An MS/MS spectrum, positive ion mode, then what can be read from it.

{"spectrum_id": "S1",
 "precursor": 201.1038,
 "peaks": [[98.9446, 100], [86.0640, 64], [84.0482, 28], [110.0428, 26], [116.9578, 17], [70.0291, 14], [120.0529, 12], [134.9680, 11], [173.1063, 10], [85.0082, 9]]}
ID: Small ions: 70.0291 C3H4NO+. RT = 36 s

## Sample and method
Organism: Staphylococcus sp.
Mass spectrometer: impact HD
Preparation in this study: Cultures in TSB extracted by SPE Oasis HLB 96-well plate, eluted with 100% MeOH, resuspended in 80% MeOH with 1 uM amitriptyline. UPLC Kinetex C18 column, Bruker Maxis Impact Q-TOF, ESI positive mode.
Extract: SPE HLB, 100% MeOH elution
Material: culture extract of skin isolate
Medium: TSB
Setting: human skin isolate
Data set: Human Skin Microbiome Isolates
